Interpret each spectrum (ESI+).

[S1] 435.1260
(102.0337, 389) (187.0739, 119)[C12H11O2+] (197.0601, 81)[C13H9O2+] (201.0898, 201)[C13H13O2+] (213.0538, 82)[C13H9O3+] (214.0613, 303) (229.0846, 195)[C14H13O3+] (241.0480, 362)[C14H9O4+ (C7H14O6 lost)] (242.0566, 468) (243.0626, 257)[C14H11O4+ (C7H12O6 lost)] (253.0481, 136)[C15H9O4+ (C6H14O6 lost)] (257.0793, 389)[C15H13O4+ (C6H10O6 lost)] (258.0824, 90) (269.0438, 369)[C15H9O5+ (C6H14O5 lost)] (270.0508, 710) (271.0557, 140) (284.0670, 276) (285.0746, 999)[C16H13O5+ (C5H10O5 lost)] (286.0774, 139) (298.0447, 122) (313.0691, 467)[C17H13O6+ (C4H10O4 lost)] (314.0723, 112)
-> Likely formula C21H22O10 ([M+H]+, ion C21H23O10+). Retention time: 3.5 min.

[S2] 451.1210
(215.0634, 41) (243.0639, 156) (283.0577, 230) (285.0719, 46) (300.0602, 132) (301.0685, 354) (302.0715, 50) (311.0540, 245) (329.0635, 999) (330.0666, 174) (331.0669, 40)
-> Best ion formula, uncertain: C25H20FO7+. Retention time: 3.5 min.
Structure candidates for C25H19FO7 [M+H]+, most likely first: CC(=O)C1=C(O)C=C2Oc3c(C(=O)C=Cc4ccc(F)cc4)c(O)c(C)c(O)c3C2(C)C1=O: 0.15; CC(=O)C1=C(O)C=C2Oc3c(C(=O)C=Cc4ccccc4F)c(O)c(C)c(O)c3C2(C)C1=O: 0.10; CC(=O)C1=C(O)C=C2Oc3c4c(c(C)c(O)c3C2(C)C1=O)OC(c1ccc(F)cc1)CC4=O: 0.08; CC(=O)C1=C(O)C=C2Oc3c(C(=O)C=Cc4cccc(F)c4)c(O)c(C)c(O)c3C2(C)C1=O: 0.05; none of these: 0.62

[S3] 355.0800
(210.0663, 61) (224.0461, 84) (238.0617, 296) (239.0665, 80) (255.0645, 376)[C15H11O4+ (C4H4O3 lost)] (256.0683, 81) (266.0567, 629) (267.0612, 191) (271.0583, 64)[C15H11O5+ (C4H4O2 lost)] (283.0591, 137)[C16H11O5+ (C3H4O2 lost)] (284.0668, 316) (285.0747, 717)[C16H13O5+ (C3H2O2 lost)] (286.0782, 136) (294.0508, 71) (295.0578, 99)[C17H11O5+ (C2H4O2 lost)] (297.0386, 60)[C16H9O6+ (C3H6O lost)] (299.0908, 999)[C17H15O5+ (C2O2 lost)] (300.0940, 214) (306.0509, 81) (311.0541, 134)[C17H11O6+ (C2H4O lost)] (327.0847, 102)[C18H15O6+ (CO lost)] (355.0799, 94)[C19H15O7+ precursor]
-> Likely formula C19H14O7 ([M+H]+, ion C19H15O7+). This scan alone may not settle the call. Retention time: 4.5 min.
Structure candidates for C19H14O7 [M+H]+, most likely first: COc1cccc2oc3c4c(cc(OC)c3c(=O)c12)OC1OC2OC2C41: 0.15; COc1cccc2oc3c4c(cc(OC)c3c(=O)c12)OC1OC=CC41O: 0.13; COc1ccc(O)c2c(=O)c3c(OC)c4c(cc3oc12)C1C=COC1O4: 0.05; none of these: 0.67

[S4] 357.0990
(285.0749, 60)[C16H13O5+ (C3H4O2 lost)] (301.0698, 128)[C16H13O6+ (C3H4O lost)] (311.0542, 49)[C17H11O6+ (C2H6O lost)] (324.0616, 51) (329.0650, 999)[C17H13O7+ (C2H4 lost)] (339.0852, 319)[C19H15O6+ (H2O lost)] (340.0889, 84) (357.0958, 648)[C19H17O7+ precursor]
-> Best ion formula, uncertain: C19H17O7+. Retention time: 4.6 min.
Structure candidates for C19H16O7 [M+H]+, most likely first: CCOC(=O)c1oc2cc(O)cc(O)c2c(=O)c1-c1ccc(OC)cc1: 0.43; none of these: 0.57

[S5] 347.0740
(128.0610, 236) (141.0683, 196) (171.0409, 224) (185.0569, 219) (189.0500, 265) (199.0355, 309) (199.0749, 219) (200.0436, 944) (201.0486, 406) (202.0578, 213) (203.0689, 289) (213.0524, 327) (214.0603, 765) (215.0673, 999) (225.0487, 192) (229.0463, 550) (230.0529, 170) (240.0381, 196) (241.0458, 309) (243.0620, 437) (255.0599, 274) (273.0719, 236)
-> Best ion formula, uncertain: C17H15O8+. This scan alone may not settle the call. Much of the strong signal is not assigned to this ion. Retention time: 3.5 min.

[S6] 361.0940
(325.0716, 7)[C18H13O6+ (2 H2O lost)] (329.0659, 126)[C17H13O7+ (CH4O lost)] (330.0696, 26) (343.0816, 23)[C18H15O7+ (H2O lost)] (344.0858, 6) (361.0927, 999)[C18H17O8+ precursor]
-> Best ion formula, uncertain: C18H17O8+. Retention time: 4.6 min.

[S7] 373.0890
(130.0660, 78) (273.0734, 46)[C15H13O5+ (C4H4O3 lost)] (285.0757, 78)[C16H13O5+ (C3H4O3 lost)] (299.0908, 286)[C17H15O5+ (C2H2O3 lost)] (300.0946, 60) (313.0710, 50)[C17H13O6+ (C2H4O2 lost)] (327.0868, 568)[C18H15O6+ (CH2O2 lost)] (328.0875, 161) (329.0660, 179)[C17H13O7+ (C2H4O lost)] (355.0808, 999)[C19H15O7+ (H2O lost)] (356.0854, 238) (373.0921, 421)[C19H17O8+ precursor]
-> Best ion formula, uncertain: C19H17O8+. Another ion of the same compound would help confirm this. Retention time: 4.5 min.

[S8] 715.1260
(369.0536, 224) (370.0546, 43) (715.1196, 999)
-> Likely formula C17H14O8 ([2M+Na]+, ion C34H28NaO16+). Another ion of the same compound would help confirm this. Retention time: 3.6 min.

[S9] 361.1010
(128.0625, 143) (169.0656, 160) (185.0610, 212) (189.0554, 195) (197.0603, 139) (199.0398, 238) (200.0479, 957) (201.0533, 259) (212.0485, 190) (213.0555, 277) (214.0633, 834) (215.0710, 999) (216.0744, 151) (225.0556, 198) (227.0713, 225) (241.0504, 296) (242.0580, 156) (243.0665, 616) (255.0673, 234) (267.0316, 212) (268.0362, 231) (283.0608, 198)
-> Likely metal adduct ion. Retention time: 4.6 min.

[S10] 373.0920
(209.0586, 152)[C14H9O2+ (C5H8O6 lost)] (229.0544, 181) (237.0530, 151)[C15H9O3+ (C4H8O5 lost)] (238.0623, 308) (240.0426, 436) (255.0666, 163)[C15H11O4+ (C4H6O4 lost)] (256.0366, 293) (257.0440, 566)[C14H9O5+ (C5H8O3 lost)] (265.0506, 305)[C16H9O4+ (C3H8O4 lost)] (266.0561, 281) (269.0408, 151)[C15H9O5+ (C4H8O3 lost)] (272.0325, 195) (279.0300, 378) (280.0353, 218) (283.0600, 276)[C16H11O5+ (C3H6O3 lost)] (286.0453, 292) (287.0547, 461)[C15H11O6+ (C4H6O2 lost)] (293.0441, 999)[C17H9O5+ (C2H8O3 lost)] (294.0515, 763) (301.0692, 566)[C16H13O6+ (C3H4O2 lost)] (311.0522, 453)[C17H11O6+ (C2H6O2 lost)] (322.0463, 738)
-> Best ion formula, uncertain: C19H17O8+. Retention time: 3.5 min.

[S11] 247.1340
(147.0433, 45)[C9H7O2+ (C6H12O lost)] (160.0539, 69) (161.0614, 320) (162.0671, 298) (177.0552, 49)[C10H9O3+ (C5H10 lost)] (188.0469, 47) (189.0563, 999)[C11H9O3+ (C4H10 lost)] (190.0637, 758) (191.0693, 208) (203.0724, 77) (247.1379, 58)
-> Likely formula C15H18O3 ([M+H]+, ion C15H19O3+). Retention time: 6.0 min.
Structure candidates for C15H18O3 [M+H]+, most likely first: 7-hydroxy-4-methyl-3-(3-methylbutyl)chromen-2-one, Cc1c(CCC(C)C)c(=O)oc2cc(O)ccc12: 0.07; 5-hydroxy-4-methyl-7-pentylchromen-2-one, CCCCCc1cc(O)c2c(C)cc(=O)oc2c1: 0.04; none of these: 0.89

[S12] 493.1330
(243.0671, 79)[C14H11O4+] (283.0604, 80)[C16H11O5+] (300.0638, 99) (301.0699, 239)[C16H13O6+ (C7H12O6 lost)] (311.0542, 145)[C17H11O6+ (C6H14O6 lost)] (313.0674, 102)[C17H13O6+ (C6H12O6 lost)] (327.0831, 73)[C18H15O6+ (C5H10O6 lost)] (329.0662, 999)[C17H13O7+ (C6H12O5 lost)] (330.0710, 191) (339.0497, 91) (340.0547, 68) (343.0806, 57)[C18H15O7+ (C5H10O5 lost)] (355.0796, 326)[C19H15O7+ (C4H10O5 lost)]
-> Best ion formula, uncertain: C23H25O12+. Retention time: 4.0 min.

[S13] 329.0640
(106.9924, 61) (125.0047, 21) (229.0859, 18)[C14H13O3+ (C3O4 lost)] (233.0781, 23) (243.0661, 248)[C14H11O4+ (C3H2O3 lost)] (244.0692, 53) (255.0638, 26)[C15H11O4+ (C2H2O3 lost)] (270.0520, 45) (273.0779, 28)[C15H13O5+ (C2O2 lost)] (283.0609, 159)[C16H11O5+ (CH2O2 lost)] (284.0579, 16) (285.0764, 57)[C16H13O5+ (CO2 lost)] (296.0298, 19) (300.0629, 36) (301.0705, 181)[C16H13O6+ (CO lost)] (302.0776, 17) (311.0561, 384)[C17H11O6+ (H2O lost)] (312.0578, 128) (313.0679, 113) (329.0659, 999)[C17H13O7+ precursor]
-> Likely formula C17H12O7 ([M+H]+, ion C17H13O7+). Likely class: Coumarins and derivatives. Retention time: 3.6 min.
Structure candidates for C17H12O7 [M+H]+, most likely first: aflatoxin G1, COc1cc2c(c3oc(=O)c4c(c13)CCOC4=O)C1C=COC1O2: 0.22; Aflatoxin M1, COc1cc2c(c3oc(=O)c4c(c13)CCC4=O)C1(O)C=COC1O2: 0.21; Aflatoxin Q1, COc1cc2c(c3oc(=O)c4c(c13)C(O)CC4=O)C1C=COC1O2: 0.16; Aflatoxin B1 exo-8,9-epoxide, COc1cc2c(c3oc(=O)c4c(c13)CCC4=O)C1C(O2)OC2OC21: 0.05; none of these: 0.36

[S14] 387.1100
(102.0133, 67) (102.0344, 256) (110.0204, 171) (111.0217, 114) (111.0406, 87) (112.0190, 69) (120.0242, 91) (125.9875, 102) (283.0619, 73)[C16H11O5+ (C4H8O3 lost)] (293.0458, 123)[C17H9O5+ (C3H10O3 lost)] (294.0545, 287) (301.0726, 104)[C16H13O6+ (C4H6O2 lost)] (311.0562, 283)[C17H11O6+ (C3H8O2 lost)] (313.0657, 74) (322.0495, 999) (323.0547, 268) (327.0887, 96)[C18H15O6+ (C2H4O2 lost)] (329.0665, 71)[C17H13O7+ (C3H6O lost)] (340.0604, 446) (355.0834, 426)[C19H15O7+ (CH4O lost)] (356.0882, 85) (387.1106, 125)[C20H19O8+ precursor]
-> Best ion formula, uncertain: C20H19O8+. Retention time: 4.8 min.
Structure candidates for C20H18O8 [M+H]+, most likely first: COC(=O)c1c(OC)cc2c(c1C)C(=O)c1c(cc(OC)c(OC)c1O)C2=O: 0.14; Oxisterigmatocystin A, COc1ccc(O)c2c(=O)c3c(OC)cc4c(c3oc12)C1CC(OC)OC1O4: 0.04; none of these: 0.82

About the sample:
Species named by the depositors: Fungi
Acquired on: Xevo G2-S QTof
Medium: solid medium
Material: fungal culture
Method: Xevo G2-S QTof, ESI positive, reverse phase C18
Extract: ethyl acetate (100%)
Project: Fungi from Brazilian amazon - MMSRG
